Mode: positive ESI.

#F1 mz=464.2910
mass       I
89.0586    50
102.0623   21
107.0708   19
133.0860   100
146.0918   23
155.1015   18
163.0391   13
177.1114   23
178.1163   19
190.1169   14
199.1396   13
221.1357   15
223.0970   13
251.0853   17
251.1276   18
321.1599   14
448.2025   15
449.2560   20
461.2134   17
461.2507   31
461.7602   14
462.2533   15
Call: Fragments with one fitting formula: 146.0918 C5H12N3O2+, 133.0860 C6H13O3+, 107.0708 C4H11O3+. Retention time: 3.5 min.

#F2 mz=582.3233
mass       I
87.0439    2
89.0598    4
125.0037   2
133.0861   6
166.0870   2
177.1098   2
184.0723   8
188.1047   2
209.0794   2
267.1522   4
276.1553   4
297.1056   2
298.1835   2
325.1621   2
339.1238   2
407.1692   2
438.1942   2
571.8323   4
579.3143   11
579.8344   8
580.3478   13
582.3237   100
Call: Fragments with one fitting formula: 133.0861 C6H13O3+, 89.0598 C4H9O2+, 87.0439 C4H7O2+. Retention time: 3.4 min.

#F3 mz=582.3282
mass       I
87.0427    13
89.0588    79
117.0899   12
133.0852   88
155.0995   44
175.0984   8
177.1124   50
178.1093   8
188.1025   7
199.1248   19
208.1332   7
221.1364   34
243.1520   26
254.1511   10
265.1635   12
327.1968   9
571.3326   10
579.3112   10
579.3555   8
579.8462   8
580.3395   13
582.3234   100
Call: Fragments with one fitting formula: 89.0588 C4H9O2+. Retention time: 3.4 min.

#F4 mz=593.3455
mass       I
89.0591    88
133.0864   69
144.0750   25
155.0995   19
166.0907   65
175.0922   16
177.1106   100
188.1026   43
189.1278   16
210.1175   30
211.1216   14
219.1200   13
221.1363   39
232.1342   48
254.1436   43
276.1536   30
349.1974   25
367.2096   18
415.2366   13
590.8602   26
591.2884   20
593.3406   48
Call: Fragments with one fitting formula: 133.0864 C6H13O3+, 89.0591 C4H9O2+. Retention time: 3.5 min.

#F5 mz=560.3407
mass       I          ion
80.0549    8
89.0591    47         C4H9O2+
102.0690   10
111.0728   5
113.0598   5          C6H9O2+
117.0913   4          C6H13O2+
124.0819   9
133.0848   100        C6H13O3+
134.0889   5
146.0936   13
155.1004   19
168.1058   6
177.1141   66         C11H15NO+•
178.1161   9
199.1252   47
200.1293   5
221.1377   30         C10H21O5+
243.1500   22
265.1683   11
349.1930   12
472.2434   4
558.3428   5
Call: Ion formula probably C28H50NO10+. This scan alone may not settle the call. Estimated probability 0.86. Retention time: 3.4 min.

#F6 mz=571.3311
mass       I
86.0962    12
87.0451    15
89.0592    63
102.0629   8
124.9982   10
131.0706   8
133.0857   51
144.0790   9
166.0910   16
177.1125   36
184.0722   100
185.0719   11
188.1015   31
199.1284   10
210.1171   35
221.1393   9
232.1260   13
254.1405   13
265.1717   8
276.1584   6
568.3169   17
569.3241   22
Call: Fragments with one fitting formula: 133.0857 C6H13O3+, 131.0706 C6H11O3+, 89.0592 C4H9O2+, 86.0962 C5H12N+. Retention time: 3.4 min.

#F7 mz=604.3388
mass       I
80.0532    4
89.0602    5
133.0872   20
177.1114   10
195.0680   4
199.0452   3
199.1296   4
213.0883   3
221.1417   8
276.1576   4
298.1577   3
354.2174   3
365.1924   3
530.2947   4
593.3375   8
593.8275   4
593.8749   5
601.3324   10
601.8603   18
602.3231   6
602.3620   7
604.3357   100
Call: Fragments with one fitting formula: 89.0602 C4H9O2+. Retention time: 3.5 min.

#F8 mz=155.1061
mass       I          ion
81.0332    9          C5H5O+ (C4H10O lost)
85.0083    9
85.0280    36         C4H5O2+ (C5H10 lost)
93.0720    10
95.0522    9
95.0849    100        C7H11+ (C2H4O2 lost)
99.0366    10
99.0811    23         C6H11O+ (C3H4O lost)
101.0368   8
109.1008   48         C8H13+ (CH2O2 lost)
110.9321   6
113.0623   12
113.1083   6
114.0631   6
119.0837   26
127.1123   9          C8H15O+ (CO lost)
136.9953   8
137.0967   28         C9H13O+ (H2O lost)
138.1032   10
155.1055   98         precursor
Call: Ion C9H15O2+, likely [M+H]+ of C9H14O2; structure open. Likely class: Lactones. This scan alone may not settle the call. Estimated probability 0.92. Retention time: 3.4 min.
Ranked candidates for C9H14O2 [M+H]+: Octahydrocoumarin, trans-(-)-, O=C1CCC2CCCCC2O1, p=0.30 | 5-pent-1-enyloxolan-2-one, CCCC=CC1CCC(=O)O1, p=0.16 | 5-(3-methylbut-1-enyl)oxolan-2-one, CC(C)C=CC1CCC(=O)O1, p=0.04 | 5-(2,2-dimethylcyclopropyl)oxolan-2-one, CC1(C)CC1C1CCC(=O)O1, p=0.03 | something else, p=0.47
